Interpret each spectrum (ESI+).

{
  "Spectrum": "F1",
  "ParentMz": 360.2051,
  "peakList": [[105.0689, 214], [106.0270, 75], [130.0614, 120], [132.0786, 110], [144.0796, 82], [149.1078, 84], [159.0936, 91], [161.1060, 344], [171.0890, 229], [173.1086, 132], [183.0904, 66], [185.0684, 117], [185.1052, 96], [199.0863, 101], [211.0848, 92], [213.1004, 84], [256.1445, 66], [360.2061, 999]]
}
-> By mass alone: 161.1060 C10H13N2+, 144.0796 C10H10N+, 105.0689 C8H9+. Retention 2.8 min.

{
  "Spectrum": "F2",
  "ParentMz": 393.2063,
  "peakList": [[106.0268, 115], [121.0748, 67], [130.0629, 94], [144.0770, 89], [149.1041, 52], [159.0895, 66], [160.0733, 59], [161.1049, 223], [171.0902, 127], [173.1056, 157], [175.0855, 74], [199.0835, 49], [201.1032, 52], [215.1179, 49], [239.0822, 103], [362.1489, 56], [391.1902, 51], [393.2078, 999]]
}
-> By mass alone: 173.1056 C11H13N2+, 161.1049 C10H13N2+, 121.0748 C7H9N2+. Retention 2.8 min.

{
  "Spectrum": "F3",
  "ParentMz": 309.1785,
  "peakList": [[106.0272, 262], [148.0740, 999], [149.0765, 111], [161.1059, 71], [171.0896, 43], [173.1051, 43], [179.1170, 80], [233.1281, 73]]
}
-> By mass alone: 161.1059 C10H13N2+. Candidate ion formulas, none certain: C16H25N2O4+ 0.10. Retention 2.8 min.

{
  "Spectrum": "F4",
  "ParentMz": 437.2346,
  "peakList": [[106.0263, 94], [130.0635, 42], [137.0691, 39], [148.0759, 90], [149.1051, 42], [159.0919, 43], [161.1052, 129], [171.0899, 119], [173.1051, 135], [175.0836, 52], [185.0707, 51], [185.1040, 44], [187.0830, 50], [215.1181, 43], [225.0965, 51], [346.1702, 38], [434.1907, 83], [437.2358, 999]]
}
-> By mass alone: 173.1051 C11H13N2+, 161.1052 C10H13N2+, 149.1051 C9H13N2+, 137.0691 C7H9N2O+. Retention 3.0 min.

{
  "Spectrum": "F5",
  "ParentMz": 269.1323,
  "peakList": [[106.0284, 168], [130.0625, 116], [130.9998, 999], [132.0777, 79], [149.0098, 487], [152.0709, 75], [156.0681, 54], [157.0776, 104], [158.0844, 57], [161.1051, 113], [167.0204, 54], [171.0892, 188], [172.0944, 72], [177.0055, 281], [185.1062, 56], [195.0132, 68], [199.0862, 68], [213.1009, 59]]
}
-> No annotation. Retention 3.0 min.

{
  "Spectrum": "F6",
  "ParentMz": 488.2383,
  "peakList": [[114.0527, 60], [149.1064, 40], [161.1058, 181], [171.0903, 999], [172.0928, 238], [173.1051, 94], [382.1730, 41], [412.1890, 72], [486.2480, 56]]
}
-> By mass alone: 173.1051 C11H13N2+, 161.1058 C10H13N2+. Retention 3.1 min.

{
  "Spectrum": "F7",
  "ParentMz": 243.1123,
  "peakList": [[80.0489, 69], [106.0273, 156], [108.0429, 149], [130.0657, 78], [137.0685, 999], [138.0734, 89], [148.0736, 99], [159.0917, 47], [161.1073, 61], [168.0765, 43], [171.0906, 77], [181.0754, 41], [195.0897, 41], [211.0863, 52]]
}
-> By mass alone: 108.0429 C6H6NO+, 80.0489 C5H6N+. Retention 3.1 min.

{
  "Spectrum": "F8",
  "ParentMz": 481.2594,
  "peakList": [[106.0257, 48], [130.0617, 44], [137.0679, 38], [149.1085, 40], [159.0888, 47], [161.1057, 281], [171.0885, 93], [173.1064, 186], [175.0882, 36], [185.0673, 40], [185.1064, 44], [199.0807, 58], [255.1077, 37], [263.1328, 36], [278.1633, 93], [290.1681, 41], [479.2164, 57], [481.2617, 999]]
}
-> By mass alone: 161.1057 C10H13N2+. Retention 3.1 min.

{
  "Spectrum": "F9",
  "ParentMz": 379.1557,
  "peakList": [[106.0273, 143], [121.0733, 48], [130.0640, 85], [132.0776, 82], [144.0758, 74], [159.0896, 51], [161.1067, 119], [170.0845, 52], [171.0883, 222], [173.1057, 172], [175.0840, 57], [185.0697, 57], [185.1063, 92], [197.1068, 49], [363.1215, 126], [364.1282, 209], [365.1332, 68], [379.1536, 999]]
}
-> By mass alone: 173.1057 C11H13N2+. Retention 3.1 min.

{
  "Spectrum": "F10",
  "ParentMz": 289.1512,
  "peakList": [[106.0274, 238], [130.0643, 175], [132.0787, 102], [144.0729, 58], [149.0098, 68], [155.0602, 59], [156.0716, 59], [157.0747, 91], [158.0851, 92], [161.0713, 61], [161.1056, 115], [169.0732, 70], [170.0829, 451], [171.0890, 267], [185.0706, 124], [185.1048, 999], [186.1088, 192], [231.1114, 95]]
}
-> By mass alone: 161.1056 C10H13N2+. Retention 3.1 min.

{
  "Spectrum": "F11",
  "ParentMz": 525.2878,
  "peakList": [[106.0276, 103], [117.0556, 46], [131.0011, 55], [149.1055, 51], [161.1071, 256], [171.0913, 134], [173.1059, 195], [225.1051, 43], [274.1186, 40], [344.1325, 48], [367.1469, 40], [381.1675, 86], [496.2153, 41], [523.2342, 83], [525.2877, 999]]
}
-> By mass alone: 173.1059 C11H13N2+, 149.1055 C9H13N2+. Retention 3.2 min.

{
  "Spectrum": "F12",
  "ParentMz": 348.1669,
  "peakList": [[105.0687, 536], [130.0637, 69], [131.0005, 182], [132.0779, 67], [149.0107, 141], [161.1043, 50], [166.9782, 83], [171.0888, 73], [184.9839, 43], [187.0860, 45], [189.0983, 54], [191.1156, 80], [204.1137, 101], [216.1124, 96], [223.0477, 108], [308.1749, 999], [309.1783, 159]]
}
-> Tentative composition C21H22N3O2+. Retention 3.6 min.

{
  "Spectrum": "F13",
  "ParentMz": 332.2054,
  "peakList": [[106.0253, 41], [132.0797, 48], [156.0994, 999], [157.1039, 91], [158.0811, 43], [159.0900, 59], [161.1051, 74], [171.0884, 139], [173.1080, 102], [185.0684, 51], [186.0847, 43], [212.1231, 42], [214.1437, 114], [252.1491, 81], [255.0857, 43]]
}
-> By mass alone: 161.1051 C10H13N2+. Retention 3.6 min.

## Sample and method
Sample origin: Mus musculus
MS platform: maXis
Study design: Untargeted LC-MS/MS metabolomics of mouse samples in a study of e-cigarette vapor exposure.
Sample metadata: extract: methanol; method: C18 reversed-phase UHPLC, positive mode, maXis Impact
Dataset: SEED - - E-cig
Keywords: E-cig vapor, mouse, untargeted, metabolome
Accession: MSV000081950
